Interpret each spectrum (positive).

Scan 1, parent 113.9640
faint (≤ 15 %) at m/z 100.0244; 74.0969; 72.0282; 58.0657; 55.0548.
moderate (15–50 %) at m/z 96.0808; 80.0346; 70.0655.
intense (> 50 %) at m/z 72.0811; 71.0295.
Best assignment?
No confident formula. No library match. tR 5.4 min.

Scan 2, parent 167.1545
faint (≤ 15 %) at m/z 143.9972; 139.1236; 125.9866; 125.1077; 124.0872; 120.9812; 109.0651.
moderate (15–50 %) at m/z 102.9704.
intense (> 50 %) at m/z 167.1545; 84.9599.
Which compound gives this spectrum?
Ion formula probably C10H19N2+. The call may need more than this one scan. Some main peaks are unassigned, so the spectrum may be mixed. tR 5.6 min.

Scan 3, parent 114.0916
faint (≤ 15 %) at m/z 98.0966; 58.0657 [C3H8N+ (C3H4O lost)]; 55.0548 [C4H7+ (C2H5NO lost)].
moderate (15–50 %) at m/z 96.0809 [C6H10N+ (H2O lost)]; 80.0346; 72.0282; 70.0655 [C4H8N+ (C2H4O lost)].
intense (> 50 %) at m/z 114.0916 [C6H12NO+ (precursor)]; 72.0811 [C4H10N+ (C2H2O lost)]; 71.0295.
What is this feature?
Likely formula C6H11NO ([M+H]+, ion C6H12NO+). tR 5.2 min.

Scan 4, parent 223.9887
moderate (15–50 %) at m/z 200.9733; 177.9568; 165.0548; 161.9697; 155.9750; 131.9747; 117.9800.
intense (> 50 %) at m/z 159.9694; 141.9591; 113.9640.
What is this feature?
Likely inorganic or metal-containing ion. tR 5.4 min.

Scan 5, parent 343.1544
faint (≤ 15 %) at m/z 317.0938; 164.0793; 133.0865; 91.8892; 90.9769; 82.9452.
moderate (15–50 %) at m/z 89.0599; 80.9481.
intense (> 50 %) at m/z 163.0755 [C10H11O2+]; 105.0337 [C7H5O+].
What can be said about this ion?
[M+H]+ of C20H22O5; a weak lead is Di(propylene glycol) dibenzoate, CC(COCC(C)OC(=O)c1ccccc1)OC(=O)c1ccccc1 or something close to it. A better scan would help confirm this. tR 5.6 min.
Ranked candidates for C20H22O5 [M+H]+: Di(propylene glycol) dibenzoate, CC(COCC(C)OC(=O)c1ccccc1)OC(=O)c1ccccc1 (0.39); 2-(2-benzoyloxypropoxy)propyl benzoate, CC(COC(=O)c1ccccc1)OCC(C)OC(=O)c1ccccc1 (0.16); 3-(3-benzoyloxypropoxy)propyl benzoate, O=C(OCCCOCCCOC(=O)c1ccccc1)c1ccccc1 (0.11); 2-(1-benzoyloxypropan-2-yloxy)propyl benzoate, CC(COC(=O)c1ccccc1)OC(C)COC(=O)c1ccccc1 (0.05); 1-(1-benzoyloxypropoxy)propyl benzoate, CCC(OC(=O)c1ccccc1)OC(CC)OC(=O)c1ccccc1 (0.04); none of these (0.25)

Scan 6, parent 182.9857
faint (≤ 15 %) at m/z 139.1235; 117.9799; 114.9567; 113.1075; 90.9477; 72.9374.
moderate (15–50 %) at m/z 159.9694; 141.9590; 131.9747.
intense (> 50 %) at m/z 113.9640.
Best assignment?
Likely inorganic or metal-containing ion. tR 5.2 min.

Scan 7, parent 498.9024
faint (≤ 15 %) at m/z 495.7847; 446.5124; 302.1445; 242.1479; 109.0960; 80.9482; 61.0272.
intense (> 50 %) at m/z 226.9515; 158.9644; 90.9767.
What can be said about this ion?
Reads as salt cluster ion (C7H3O10F6Na6+). tR 5.3 min.

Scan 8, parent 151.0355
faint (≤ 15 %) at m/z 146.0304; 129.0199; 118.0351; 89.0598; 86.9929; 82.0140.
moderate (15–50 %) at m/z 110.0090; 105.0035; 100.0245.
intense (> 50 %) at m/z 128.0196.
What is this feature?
Reads as magnesium adduct ion (MgC5H7N2O2+). tR 5.1 min.

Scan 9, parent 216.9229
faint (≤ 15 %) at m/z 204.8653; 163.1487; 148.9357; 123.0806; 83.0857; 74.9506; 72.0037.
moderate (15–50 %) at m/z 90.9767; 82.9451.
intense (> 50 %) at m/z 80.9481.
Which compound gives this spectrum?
Reads as salt cluster ion (C2O2ClF3Na3+). tR 5.6 min.

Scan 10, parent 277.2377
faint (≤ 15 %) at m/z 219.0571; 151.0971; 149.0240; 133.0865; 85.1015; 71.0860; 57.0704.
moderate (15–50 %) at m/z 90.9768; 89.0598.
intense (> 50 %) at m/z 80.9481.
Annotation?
Ion formula C15H33O4+; adduct and structure open. Some main peaks are unassigned, so the spectrum may be mixed. tR 5.0 min.

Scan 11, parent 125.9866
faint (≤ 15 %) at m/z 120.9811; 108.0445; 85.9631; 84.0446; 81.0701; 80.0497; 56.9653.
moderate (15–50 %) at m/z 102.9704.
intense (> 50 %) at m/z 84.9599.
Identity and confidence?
Reads as calcium adduct ion (CaC3H4NO2+). tR 5.0 min.

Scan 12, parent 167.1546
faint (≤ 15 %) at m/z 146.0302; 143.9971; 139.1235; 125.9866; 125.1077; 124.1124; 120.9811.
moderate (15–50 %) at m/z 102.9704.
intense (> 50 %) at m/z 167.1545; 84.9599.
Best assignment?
Ion formula probably C10H19N2+. The call may need more than this one scan. Some main peaks are unassigned, so the spectrum may be mixed. tR 5.0 min.

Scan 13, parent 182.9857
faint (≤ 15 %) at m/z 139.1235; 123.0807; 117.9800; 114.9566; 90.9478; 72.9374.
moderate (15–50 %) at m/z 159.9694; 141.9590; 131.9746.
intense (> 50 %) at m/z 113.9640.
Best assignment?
Likely inorganic or metal-containing ion. tR 5.6 min.

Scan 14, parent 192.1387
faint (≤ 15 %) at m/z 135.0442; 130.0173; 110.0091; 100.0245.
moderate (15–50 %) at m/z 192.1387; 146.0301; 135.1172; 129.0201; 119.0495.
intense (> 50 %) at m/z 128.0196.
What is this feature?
Ion formula probably C12H18NO+. Some main peaks are unassigned, so the spectrum may be mixed. tR 5.1 min.

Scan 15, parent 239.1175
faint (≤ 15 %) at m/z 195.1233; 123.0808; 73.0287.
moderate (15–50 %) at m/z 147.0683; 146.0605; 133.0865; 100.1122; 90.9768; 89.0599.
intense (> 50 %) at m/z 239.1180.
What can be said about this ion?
Ion formula probably C15H15N2O+. The call may need more than this one scan. tR 5.6 min.

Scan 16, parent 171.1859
faint (≤ 15 %) at m/z 171.1858 [C10H23N2+ (precursor)]; 128.1437 [C8H18N+ (C2H5N lost)]; 101.1156; 89.0711; 88.9528; 86.0966 [C5H12N+ (C5H11N lost)]; 72.0811 [C4H10N+ (C6H13N lost)]; 72.0448.
moderate (15–50 %) at m/z 142.1468.
intense (> 50 %) at m/z 100.1122 [C6H14N+ (C4H9N lost)].
Annotation?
Likely formula C10H22N2 ([M+H]+, ion C10H23N2+). tR 5.2 min.
Ranked candidates for C10H22N2 [M+H]+: N,N,N',N'-tetraethylethene-1,2-diamine, CCN(C=CN(CC)CC)CC (0.17); none of these (0.83)

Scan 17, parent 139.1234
faint (≤ 15 %) at m/z 121.0400; 116.9722; 113.9641; 111.0918 [C6H11N2+ (C2H4 lost)]; 98.0966 [C6H12N+ (C2H3N lost)]; 97.0762 [C5H9N2+ (C3H6 lost)]; 70.0655 [C4H8N+ (C4H7N lost)]; 56.9653.
moderate (15–50 %) at m/z 74.0967 [C4H12N+ (C4H3N lost)].
intense (> 50 %) at m/z 139.1234 [C8H15N2+ (precursor)].
Which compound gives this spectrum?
Ion formula probably C8H15N2+. The call may need more than this one scan. tR 5.3 min.

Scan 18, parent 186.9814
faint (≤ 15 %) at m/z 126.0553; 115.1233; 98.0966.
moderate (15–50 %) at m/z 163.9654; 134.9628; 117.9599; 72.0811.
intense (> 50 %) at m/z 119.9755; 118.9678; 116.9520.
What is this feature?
Likely inorganic or metal-containing ion. tR 5.4 min.

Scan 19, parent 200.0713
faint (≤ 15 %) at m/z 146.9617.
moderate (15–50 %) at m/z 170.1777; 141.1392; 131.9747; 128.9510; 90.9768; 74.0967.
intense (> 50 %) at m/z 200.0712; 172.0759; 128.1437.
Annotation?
Ion formula probably C12H10NO2+. The call may need more than this one scan. Some main peaks are unassigned, so the spectrum may be mixed. tR 5.4 min.

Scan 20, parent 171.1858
faint (≤ 15 %) at m/z 171.1861 [C10H23N2+ (precursor)]; 142.1468; 128.1437 [C8H18N+ (C2H5N lost)]; 101.1157; 88.9527; 83.0857 [C6H11+ (C4H12N2 lost)]; 72.0812 [C4H10N+ (C6H13N lost)]; 72.0447.
moderate (15–50 %) at m/z 89.0711.
intense (> 50 %) at m/z 100.1122 [C6H14N+ (C4H9N lost)].
Annotation?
Likely formula C10H22N2 ([M+H]+, ion C10H23N2+). tR 5.7 min.

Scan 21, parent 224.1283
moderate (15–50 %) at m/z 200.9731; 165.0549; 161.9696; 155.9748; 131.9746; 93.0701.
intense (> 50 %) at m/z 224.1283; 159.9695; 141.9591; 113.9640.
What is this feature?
Ion formula probably C12H18NO3+. The call may need more than this one scan. Some main peaks are unassigned, so the spectrum may be mixed. tR 4.9 min.

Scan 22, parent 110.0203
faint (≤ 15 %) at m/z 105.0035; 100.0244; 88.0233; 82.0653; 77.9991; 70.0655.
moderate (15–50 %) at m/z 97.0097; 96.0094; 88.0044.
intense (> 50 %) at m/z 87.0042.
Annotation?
Reads as magnesium adduct ion (MgC2H4N3O+). tR 4.9 min.

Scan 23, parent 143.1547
moderate (15–50 %) at m/z 143.1547 [C8H19N2+ (precursor)]; 103.9557; 98.0965 [C6H12N+ (C2H7N lost)]; 88.0233; 84.9598; 79.0181; 72.0811 [C4H10N+ (C4H9N lost)].
intense (> 50 %) at m/z 121.9664; 114.1154; 100.1121 [C6H14N+ (C2H5N lost)].
Best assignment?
Likely formula C8H18N2 ([M+H]+, ion C8H19N2+). tR 5.1 min.

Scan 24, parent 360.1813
faint (≤ 15 %) at m/z 284.7141; 276.9062; 164.0788; 137.9283; 121.8316; 92.9827; 90.9767; 80.9481.
moderate (15–50 %) at m/z 105.0337 [C7H5O+].
intense (> 50 %) at m/z 163.0755 [C10H11O2+].
What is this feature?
Tentatively Di(propylene glycol) dibenzoate, CC(COCC(C)OC(=O)c1ccccc1)OC(=O)c1ccccc1 (C20H22O5, [M+NH4]+). Class: Benzene and substituted derivatives. tR 5.6 min.
Ranked candidates for C20H22O5 [M+NH4]+: Di(propylene glycol) dibenzoate, CC(COCC(C)OC(=O)c1ccccc1)OC(=O)c1ccccc1 (0.62); 2-(2-benzoyloxypropoxy)propyl benzoate, CC(COC(=O)c1ccccc1)OCC(C)OC(=O)c1ccccc1 (0.14); 2-(1-benzoyloxypropan-2-yloxy)propyl benzoate, CC(COC(=O)c1ccccc1)OC(C)COC(=O)c1ccccc1 (0.06); 3-(3-benzoyloxypropoxy)propyl benzoate, O=C(OCCCOCCCOC(=O)c1ccccc1)c1ccccc1 (0.04); none of these (0.14)

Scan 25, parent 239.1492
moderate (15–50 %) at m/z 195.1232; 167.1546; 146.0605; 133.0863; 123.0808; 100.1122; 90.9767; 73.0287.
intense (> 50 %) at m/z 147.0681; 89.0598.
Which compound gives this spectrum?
Likely pentaethylene glycol, OCCOCCOCCOCCOCCO (C10H22O6, [M+H]+). tR 5.1 min.

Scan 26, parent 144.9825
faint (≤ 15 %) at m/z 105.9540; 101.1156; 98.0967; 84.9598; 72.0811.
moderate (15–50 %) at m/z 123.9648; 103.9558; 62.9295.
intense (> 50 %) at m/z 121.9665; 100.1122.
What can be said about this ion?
Likely inorganic or metal-containing ion. tR 5.3 min.

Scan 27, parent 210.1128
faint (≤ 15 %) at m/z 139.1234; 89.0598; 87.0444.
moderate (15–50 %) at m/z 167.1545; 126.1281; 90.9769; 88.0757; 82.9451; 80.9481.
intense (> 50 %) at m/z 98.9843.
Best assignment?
Ion formula probably C11H16NO3+. Some main peaks are unassigned, so the spectrum may be mixed. tR 5.3 min.

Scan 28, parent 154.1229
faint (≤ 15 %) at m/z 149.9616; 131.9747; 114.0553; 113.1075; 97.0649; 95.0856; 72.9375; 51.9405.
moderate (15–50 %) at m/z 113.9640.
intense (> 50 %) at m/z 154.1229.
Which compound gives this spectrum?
Ion formula probably C9H16NO+. tR 4.9 min.

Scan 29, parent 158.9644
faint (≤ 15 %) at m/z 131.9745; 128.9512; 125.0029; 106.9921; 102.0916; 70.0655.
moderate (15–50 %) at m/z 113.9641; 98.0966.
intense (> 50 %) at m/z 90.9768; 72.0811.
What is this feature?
No confident formula. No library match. tR 5.1 min.

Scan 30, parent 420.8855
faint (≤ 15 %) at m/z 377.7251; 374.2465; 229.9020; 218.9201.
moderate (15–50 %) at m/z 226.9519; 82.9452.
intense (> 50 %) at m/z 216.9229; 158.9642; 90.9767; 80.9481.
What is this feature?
Likely inorganic or metal-containing ion. tR 5.2 min.

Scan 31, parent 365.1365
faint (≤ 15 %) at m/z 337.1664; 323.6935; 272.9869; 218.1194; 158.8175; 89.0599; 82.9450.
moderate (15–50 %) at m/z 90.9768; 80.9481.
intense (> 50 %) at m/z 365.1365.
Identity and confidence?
Ion formula probably C20H22NaO5+. A better scan would help confirm this. tR 5.6 min.

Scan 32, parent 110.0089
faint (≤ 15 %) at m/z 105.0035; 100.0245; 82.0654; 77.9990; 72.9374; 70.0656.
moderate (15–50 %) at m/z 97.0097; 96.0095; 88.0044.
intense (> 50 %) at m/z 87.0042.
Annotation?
Reads as magnesium adduct ion (MgC3H4NO2+). tR 5.2 min.

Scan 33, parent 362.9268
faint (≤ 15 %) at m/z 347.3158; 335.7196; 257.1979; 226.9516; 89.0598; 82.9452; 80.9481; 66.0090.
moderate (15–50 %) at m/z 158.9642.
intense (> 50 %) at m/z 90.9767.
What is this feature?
Reads as salt cluster ion (C5H5O10Na6+). tR 5.2 min.

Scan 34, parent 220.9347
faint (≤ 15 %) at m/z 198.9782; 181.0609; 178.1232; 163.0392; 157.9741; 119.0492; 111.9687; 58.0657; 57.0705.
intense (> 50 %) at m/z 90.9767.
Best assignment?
Likely inorganic or metal-containing ion. A better scan would help confirm this. tR 5.4 min.

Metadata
MS platform: Q Exactive
Run type: blank
Study: Mono-Colonized GF Reporter Mice
